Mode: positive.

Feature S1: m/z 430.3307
100.0768 : 6.3 [C5H10NO+], 105.0716 : 1.6 [C8H9+], 110.0635 : 1.6, 128.0718 : 17.1 [C6H10NO2+], 140.1047 : 2.6, 145.1020 : 2.5 [C11H13+], 156.0990 : 3.5, 161.1367 : 5.1, 163.1507 : 1.6, 255.2130 : 4.5 [C19H27+],
273.2219 : 8.2 [C19H29O+], 383.2920 : 1.7, 412.3262 : 2.4 [C27H42NO2+ (loss of H2O)], 430.3308 : 100.0 [C27H44NO3+ (precursor)]
Annotation: C27H44NO3+; most likely C27H43NO3 as [M+H]+. No structure assigned. Likely class: Steroids and steroid derivatives. (p = 0.84). RT 3.0 min.

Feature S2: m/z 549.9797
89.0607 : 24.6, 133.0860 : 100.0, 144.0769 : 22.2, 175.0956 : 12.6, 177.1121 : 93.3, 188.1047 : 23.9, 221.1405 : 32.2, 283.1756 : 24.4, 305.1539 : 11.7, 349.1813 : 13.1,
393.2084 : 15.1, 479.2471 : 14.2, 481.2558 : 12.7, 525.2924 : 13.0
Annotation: By mass alone: 144.0769 C5H10N3O2+, 89.0607 C4H9O2+. Often a marker: 89.0607 (polyethylene glycol unit); isomers are possible. Formula: undetermined. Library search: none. RT 3.2 min.

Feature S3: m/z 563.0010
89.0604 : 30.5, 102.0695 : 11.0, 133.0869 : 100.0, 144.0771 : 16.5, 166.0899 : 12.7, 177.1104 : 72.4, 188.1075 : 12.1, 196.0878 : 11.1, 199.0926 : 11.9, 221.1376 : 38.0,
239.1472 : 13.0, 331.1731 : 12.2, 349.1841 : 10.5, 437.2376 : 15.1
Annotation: By mass alone: 89.0604 C4H9O2+. Often a marker: 89.0604 (polyethylene glycol unit); isomers are possible. Formula: undetermined. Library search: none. RT 3.3 min.

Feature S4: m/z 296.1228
97.0504 : 3.1, 159.0233 : 3.6, 209.0355 : 5.6, 210.0379 : 100.0 [C13H8NS+ (*C1=Nc2ccccc2Sc2ccccc21)], 211.0397 : 19.3, 212.0397 : 9.2, 221.1106 : 17.0, 227.0625 : 7.9, 247.0883 : 5.4, 253.0778 : 17.4,
254.0851 : 8.6, 279.0908 : 8.5, 280.0880 : 3.2, 296.1226 : 25.0 [C17H18N3S+ (precursor)]
Annotation: Likely c1ccc2c(c1)N=C(N1CCNCC1)c1ccccc1S2 (C17H17N3S, [M+H]+). Likely class: Benzothiazepines. (p = 0.90). RT 2.3 min.
Structure candidates for C17H17N3S [M+H]+, most likely first: c1ccc2c(c1)N=C(N1CCNCC1)c1ccccc1S2: 90%; not listed: 10%

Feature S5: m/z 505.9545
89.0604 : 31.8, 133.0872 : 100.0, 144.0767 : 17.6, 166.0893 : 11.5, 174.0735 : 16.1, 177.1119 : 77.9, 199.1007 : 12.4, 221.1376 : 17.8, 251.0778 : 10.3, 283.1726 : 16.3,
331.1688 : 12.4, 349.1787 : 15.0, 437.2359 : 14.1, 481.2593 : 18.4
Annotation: By mass alone: 144.0767 C5H10N3O2+, 133.0872 C6H13O3+, 89.0604 C4H9O2+. Often a marker: 133.0872 (polyethylene glycol unit), 89.0604 (polyethylene glycol unit); isomers are possible. Formula: undetermined. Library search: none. RT 3.1 min.

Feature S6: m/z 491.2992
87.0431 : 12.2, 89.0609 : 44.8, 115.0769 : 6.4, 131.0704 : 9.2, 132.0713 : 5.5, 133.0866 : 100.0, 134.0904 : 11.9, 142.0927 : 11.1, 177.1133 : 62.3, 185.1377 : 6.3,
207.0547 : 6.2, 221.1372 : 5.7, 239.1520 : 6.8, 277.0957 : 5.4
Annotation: By mass alone: 115.0769 C6H11O2+, 89.0609 C4H9O2+. Often a marker: 89.0609 (polyethylene glycol unit); isomers are possible. Formula: undetermined. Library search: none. RT 3.1 min.

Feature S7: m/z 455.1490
107.0507 : 17.0 [C7H7O+], 147.0569 : 4.2, 171.0797 : 4.9, 198.0732 : 7.0, 199.0769 : 100.0 [C13H11O2+], 200.0795 : 15.6, 227.0722 : 5.6 [C14H11O3+], 239.0761 : 8.0, 240.0763 : 5.4, 255.0627 : 4.1,
313.1995 : 4.3, 349.0976 : 6.1
Annotation: C28H23O6+; most likely C28H22O6 as [M+H]+. No structure assigned. A better scan would help confirm this. (p = 0.82). RT 2.7 min.
Structure candidates for C28H22O6 [M+H]+, most likely first: epsilon-viniferin, Oc1ccc(C=Cc2cc(O)cc3c2C(c2cc(O)cc(O)c2)C(c2ccc(O)cc2)O3)cc1: 29%; Oc1ccc(C=Cc2cc(O)cc3c2C(c2ccc(O)cc2O)C(c2ccc(O)cc2)O3)cc1: 7%; Gnetin c, Oc1ccc(C=Cc2cc(O)c3c(c2)OC(c2ccc(O)cc2)C3c2cc(O)cc(O)c2)cc1: 3%; not listed: 61%

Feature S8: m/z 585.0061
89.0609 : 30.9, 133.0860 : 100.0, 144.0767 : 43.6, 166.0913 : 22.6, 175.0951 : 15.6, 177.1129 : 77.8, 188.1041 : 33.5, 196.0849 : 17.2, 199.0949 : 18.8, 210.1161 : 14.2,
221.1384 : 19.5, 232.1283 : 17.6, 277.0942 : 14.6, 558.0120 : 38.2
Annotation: By mass alone: 144.0767 C5H10N3O2+, 89.0609 C4H9O2+. Often a marker: 89.0609 (polyethylene glycol unit); isomers are possible. Formula: undetermined. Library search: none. RT 3.3 min.

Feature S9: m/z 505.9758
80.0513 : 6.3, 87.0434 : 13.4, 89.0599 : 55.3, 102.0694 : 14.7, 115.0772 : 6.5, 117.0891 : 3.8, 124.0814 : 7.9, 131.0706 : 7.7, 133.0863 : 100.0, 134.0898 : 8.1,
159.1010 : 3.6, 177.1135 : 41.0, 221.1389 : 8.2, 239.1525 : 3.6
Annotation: By mass alone: 89.0599 C4H9O2+, 87.0434 C4H7O2+. Often a marker: 89.0599 (polyethylene glycol unit); isomers are possible. Formula: undetermined. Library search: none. RT 3.2 min.

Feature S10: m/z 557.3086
89.0603 : 14.8, 133.0862 : 63.5, 144.0779 : 24.1, 166.0886 : 12.0, 177.1131 : 54.2, 188.1074 : 11.8, 207.0497 : 8.7, 221.1386 : 13.7, 251.0780 : 9.2 [C9H15O8+], 277.0926 : 10.6,
391.1935 : 8.7, 555.3038 : 26.1, 555.6373 : 26.1, 557.3072 : 100.0
Annotation: Tentatively Neriifolin, COC1C(O)C(C)OC(OC2CCC3(C)C(CCC4C3CCC3(C)C(C5=CC(=O)OC5)CCC43O)C2)C1O or a related isomer (C30H46O8, [M+Na]+). (p = 0.50). RT 3.3 min.

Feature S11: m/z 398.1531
115.9600 : 1.8, 133.9709 : 2.8, 172.0982 : 6.6 [C8H14NO3+], 210.0386 : 18.5 [C13H8NS+ (*C1=Nc2ccccc2Sc2ccccc21)], 211.0390 : 2.7, 221.1086 : 37.8 [C15H13N2+], 222.1121 : 5.7, 247.1245 : 8.3 [C17H15N2+], 253.0797 : 100.0 [C15H13N2S+], 254.0846 : 12.8,
255.0813 : 4.4, 279.0954 : 24.4 [C17H15N2S+], 280.1003 : 4.5, 398.1539 : 9.5 [C21H24N3O3S+ (precursor)]
Annotation: Likely O=C(O)COCCN1CCN(C2=Nc3ccccc3Sc3ccccc32)CC1 (C21H23N3O3S, [M+H]+). Likely class: Benzothiazepines. (p = 0.74). RT 2.5 min.
Structure candidates for C21H23N3O3S [M+H]+, most likely first: O=C(O)COCCN1CCN(C2=Nc3ccccc3Sc3ccccc32)CC1: 74%; not listed: 26%

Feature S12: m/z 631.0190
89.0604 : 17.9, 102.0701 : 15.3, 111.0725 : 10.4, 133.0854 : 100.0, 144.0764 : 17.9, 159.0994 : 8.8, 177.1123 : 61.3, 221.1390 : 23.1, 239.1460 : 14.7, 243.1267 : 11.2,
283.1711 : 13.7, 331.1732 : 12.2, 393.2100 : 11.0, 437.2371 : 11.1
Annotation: By mass alone: 144.0764 C5H10N3O2+, 89.0604 C4H9O2+. Often a marker: 89.0604 (polyethylene glycol unit); isomers are possible. Formula: undetermined. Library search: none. RT 3.4 min.

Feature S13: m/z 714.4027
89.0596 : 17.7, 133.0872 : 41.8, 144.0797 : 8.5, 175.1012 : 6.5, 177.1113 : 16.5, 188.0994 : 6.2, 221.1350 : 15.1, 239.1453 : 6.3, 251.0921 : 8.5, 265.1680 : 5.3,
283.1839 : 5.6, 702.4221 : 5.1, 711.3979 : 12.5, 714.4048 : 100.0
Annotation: By mass alone: 133.0872 C6H13O3+, 89.0596 C4H9O2+. Often a marker: 133.0872 (polyethylene glycol unit), 89.0596 (polyethylene glycol unit); isomers are possible. Formula: undetermined. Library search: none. RT 3.1 min.

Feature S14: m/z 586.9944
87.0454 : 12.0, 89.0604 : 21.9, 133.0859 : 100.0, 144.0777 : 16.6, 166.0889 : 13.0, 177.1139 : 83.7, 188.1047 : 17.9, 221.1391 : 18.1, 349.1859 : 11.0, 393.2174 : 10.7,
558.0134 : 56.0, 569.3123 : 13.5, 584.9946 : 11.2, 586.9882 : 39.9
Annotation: By mass alone: 89.0604 C4H9O2+, 87.0454 C4H7O2+. Often a marker: 89.0604 (polyethylene glycol unit); isomers are possible. Formula: undetermined. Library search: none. RT 3.3 min.

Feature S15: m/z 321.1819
108.0815 : 74.7 [C7H10N+], 109.0848 : 10.7, 122.1013 : 6.1, 126.0920 : 25.9 [C7H12NO+], 134.0635 : 7.3, 136.0767 : 65.5 [C8H10NO+], 137.0767 : 9.9, 150.0923 : 100.0 [C9H12NO+], 151.0934 : 7.0, 168.1032 : 40.2 [C9H14NO2+],
178.0882 : 17.5 [C10H12NO2+], 196.0953 : 13.1, 233.1639 : 7.2, 275.1855 : 8.2
Annotation: C17H25N2O4+; most likely C17H24N2O4 as [M+H]+. No structure assigned. (p = 0.86). RT 2.6 min.

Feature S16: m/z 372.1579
148.0516 : 56.8 [C7H6N3O+], 148.0886 : 18.2, 149.0555 : 4.9, 149.0906 : 1.8, 176.0833 : 100.0, 177.0877 : 14.0, 245.9346 : 1.7, 247.9385 : 3.1, 271.9420 : 1.6, 311.9582 : 2.0,
313.9397 : 2.9, 333.9449 : 2.0, 353.9584 : 1.8, 372.1582 : 22.8 [C19H23ClN5O+ (precursor)]
Annotation: [M+H]+ of C19H22ClN5O; best candidate, uncertain: Trazodone, O=c1n(CCCN2CCN(c3cccc(Cl)c3)CC2)nc2ccccn12. A better scan would help confirm this. (p = 0.52). RT 2.3 min.
Structure candidates for C19H22ClN5O [M+H]+, most likely first: Trazodone, O=c1n(CCCN2CCN(c3cccc(Cl)c3)CC2)nc2ccccn12: 52%; O=c1n(CCCN2CCN(c3ccc(Cl)cc3)CC2)nc2ccccn12: 7%; O=c1n(CCCN2CCN(c3ccccc3Cl)CC2)nc2ccccn12: 3%; not listed: 38%

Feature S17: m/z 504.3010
89.0599 : 28.1 [C4H9O2+], 133.0863 : 99.9 [C6H13O3+], 177.1128 : 100.0 [C8H17O4+], 196.0854 : 20.7, 199.0970 : 14.7 [C10H15O4+], 218.1020 : 12.2 [C9H16NO5+], 221.1377 : 32.8, 243.1264 : 16.3 [C15H17NO2+•], 251.0798 : 14.1 [C12H13NO5+•], 277.1017 : 12.5,
283.1745 : 24.5 [C12H27O7+], 305.1631 : 12.7, 391.1944 : 13.2, 481.2650 : 13.8
Annotation: C21H46NO12+; most likely C21H42O12 as [M+NH4]+. No structure assigned. A better scan would help confirm this. (p = 0.78). RT 3.2 min.
Structure candidates for C21H42O12 [M+NH4]+, most likely first: COC(=O)COCCOCCOCCOCCOCCOCCOCCOCCOCCO: 23%; O=C(O)CCOCCOCCOCCOCCOCCOCCOCCOCCOCCO: 19%; not listed: 58%

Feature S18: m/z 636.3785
89.0628 : 13.1, 133.0864 : 67.2 [C6H13O3+], 175.0972 : 9.1 [C8H15O4+], 177.0553 : 6.2 [C10H9O3+], 177.1119 : 100.0 [C8H17O4+], 199.0806 : 6.0, 221.1363 : 25.6, 283.1769 : 13.6 [C12H27O7+], 287.1485 : 6.3 [C14H23O6+], 375.1955 : 8.3,
393.2135 : 7.9, 459.2875 : 6.5, 569.3067 : 8.3, 613.3344 : 7.1
Annotation: Tentative composition C27H58NO15+. (p = 0.54). RT 3.5 min.
Structure candidates for C27H54O15 [M+NH4]+, most likely first: O=C(CCOCCOCCOCCOCCOCCOCCO)OCCOCCOCCOCCOCCOCCO (in silico): 11%; not listed: 89%

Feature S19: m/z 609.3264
112.0757 : 7.2 [C6H10NO+], 222.1119 : 100.0, 223.1195 : 14.1, 293.1897 : 10.0, 294.2017 : 6.3 [C12H28N3O5+], 371.1986 : 11.2 [C21H27N2O4+], 407.7072 : 5.5, 428.2649 : 10.1 [C22H38NO7+], 591.3090 : 6.3, 609.3243 : 43.9 [C33H45N4O7+ (precursor)]
Annotation: C33H45N4O7+; most likely C33H44N4O7 as [M+H]+. No structure assigned. (p = 0.77). RT 2.0 min.

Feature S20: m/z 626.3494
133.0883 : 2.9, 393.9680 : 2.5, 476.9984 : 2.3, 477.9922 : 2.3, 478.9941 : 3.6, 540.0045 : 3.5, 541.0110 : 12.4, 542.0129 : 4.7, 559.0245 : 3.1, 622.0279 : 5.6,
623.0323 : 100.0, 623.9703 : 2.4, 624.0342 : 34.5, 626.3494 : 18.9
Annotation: Tentative composition C30H53NNaO11+. This ion alone may not settle the call. Much of the strong signal is not assigned to this ion. RT 2.9 min.

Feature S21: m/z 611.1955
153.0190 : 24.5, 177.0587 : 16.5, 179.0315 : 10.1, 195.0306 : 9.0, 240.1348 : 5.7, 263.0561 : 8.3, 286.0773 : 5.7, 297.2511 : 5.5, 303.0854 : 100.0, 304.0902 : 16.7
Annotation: Composition C28H35O15+; not identified further. A better scan would help confirm this. RT 1.7 min.

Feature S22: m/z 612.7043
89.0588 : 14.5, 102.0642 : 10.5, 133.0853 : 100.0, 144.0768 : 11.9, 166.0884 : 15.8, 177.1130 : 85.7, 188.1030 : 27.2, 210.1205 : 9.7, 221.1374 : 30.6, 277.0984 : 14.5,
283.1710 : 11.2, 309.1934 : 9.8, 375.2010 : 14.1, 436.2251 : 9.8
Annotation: By mass alone: 166.0884 C9H12NO2+, 144.0768 C5H10N3O2+. Formula: undetermined. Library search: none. RT 3.4 min.

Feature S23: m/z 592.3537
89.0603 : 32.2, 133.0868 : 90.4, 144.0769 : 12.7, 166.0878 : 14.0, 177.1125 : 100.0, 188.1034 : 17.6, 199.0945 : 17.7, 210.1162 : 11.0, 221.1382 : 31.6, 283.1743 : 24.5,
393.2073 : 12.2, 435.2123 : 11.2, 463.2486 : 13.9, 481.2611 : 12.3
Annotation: By mass alone: 144.0769 C5H10N3O2+, 89.0603 C4H9O2+. Often a marker: 89.0603 (polyethylene glycol unit); isomers are possible. Formula: undetermined. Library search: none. RT 3.4 min.

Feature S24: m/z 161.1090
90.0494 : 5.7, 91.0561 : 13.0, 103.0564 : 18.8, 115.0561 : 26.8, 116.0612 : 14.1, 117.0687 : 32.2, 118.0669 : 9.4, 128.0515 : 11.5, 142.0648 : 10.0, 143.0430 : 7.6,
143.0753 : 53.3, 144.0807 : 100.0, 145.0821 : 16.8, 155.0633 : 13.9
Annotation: By mass alone: 118.0669 C8H8N+, 115.0561 C9H7+. Formula: undetermined. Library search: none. RT 0.7 min.

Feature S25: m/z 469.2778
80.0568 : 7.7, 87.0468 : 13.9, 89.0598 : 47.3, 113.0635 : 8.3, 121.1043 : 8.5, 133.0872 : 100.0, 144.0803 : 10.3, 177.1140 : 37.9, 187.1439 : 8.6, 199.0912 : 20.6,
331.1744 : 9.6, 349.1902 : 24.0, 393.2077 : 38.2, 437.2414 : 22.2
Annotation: By mass alone: 133.0872 C6H13O3+, 89.0598 C4H9O2+. Often a marker: 133.0872 (polyethylene glycol unit), 89.0598 (polyethylene glycol unit); isomers are possible. Formula: undetermined. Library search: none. RT 3.1 min.

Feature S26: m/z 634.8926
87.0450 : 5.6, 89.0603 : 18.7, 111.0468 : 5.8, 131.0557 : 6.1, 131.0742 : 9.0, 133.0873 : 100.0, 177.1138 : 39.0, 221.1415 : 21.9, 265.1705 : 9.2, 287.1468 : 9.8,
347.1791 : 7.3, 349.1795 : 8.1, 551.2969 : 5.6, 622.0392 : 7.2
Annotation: By mass alone: 133.0873 C6H13O3+, 89.0603 C4H9O2+, 87.0450 C4H7O2+. Often a marker: 133.0873 (polyethylene glycol unit), 89.0603 (polyethylene glycol unit); isomers are possible. Formula: undetermined. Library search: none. RT 2.9 min.

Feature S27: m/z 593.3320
285.1636 : 2.4, 343.0893 : 1.7, 343.1673 : 100.0 [C19H23N2O4+], 344.1739 : 83.0 [C19H24N2O4+•], 345.1819 : 28.8 [C19H25N2O4+], 346.1855 : 3.2, 466.2341 : 4.0 [C26H32N3O5+], 467.2418 : 3.3, 468.2512 : 10.2 [C26H34N3O5+], 469.2589 : 10.7 [C28H37O6+],
470.2671 : 21.2 [C26H36N3O5+], 471.2720 : 5.0, 591.3184 : 6.0, 593.3344 : 14.0 [C33H45N4O6+ (precursor)]
Annotation: C33H45N4O6+; most likely C33H44N4O6 as [M+H]+. No structure assigned. Likely class: Tetrapyrroles and derivatives. (p = 0.88). RT 3.0 min.
Structure candidates for C33H44N4O6 [M+H]+, most likely first: CCC1=C(C)C(=O)NC1CC1=NC(=Cc2[nH]c(CC3NC(=O)C(CC)C3C)c(C)c2CCC(=O)O)C(CCC(=O)O)=C1C (in silico): 12%; CCC=C(C)C(Cc1[nH]c(C=C2N=C(CC3NC(=O)C(C)=C3CC)C(C)=C2CCC(=O)O)c(CCC(=O)O)c1C)NC=O: 4%; not listed: 84%

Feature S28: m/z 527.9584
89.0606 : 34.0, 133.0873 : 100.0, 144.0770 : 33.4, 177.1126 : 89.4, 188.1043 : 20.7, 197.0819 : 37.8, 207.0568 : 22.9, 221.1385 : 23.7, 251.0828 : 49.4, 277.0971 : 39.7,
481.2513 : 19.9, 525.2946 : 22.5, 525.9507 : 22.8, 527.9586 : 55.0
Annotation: By mass alone: 133.0873 C6H13O3+, 89.0606 C4H9O2+. Often a marker: 133.0873 (polyethylene glycol unit), 89.0606 (polyethylene glycol unit); isomers are possible. Formula: undetermined. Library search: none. RT 3.2 min.

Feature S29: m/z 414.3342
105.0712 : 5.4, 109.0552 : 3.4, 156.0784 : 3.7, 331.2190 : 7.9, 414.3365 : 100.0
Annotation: Tentative composition C27H44NO2+. A better scan would help confirm this. RT 3.6 min.

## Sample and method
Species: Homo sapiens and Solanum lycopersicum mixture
Acquired on: maXis
Material: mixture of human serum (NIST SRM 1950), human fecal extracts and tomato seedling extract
Serum percent: 75
Extract: 70/30 methanol/water, SPE Oasis HLB
Project: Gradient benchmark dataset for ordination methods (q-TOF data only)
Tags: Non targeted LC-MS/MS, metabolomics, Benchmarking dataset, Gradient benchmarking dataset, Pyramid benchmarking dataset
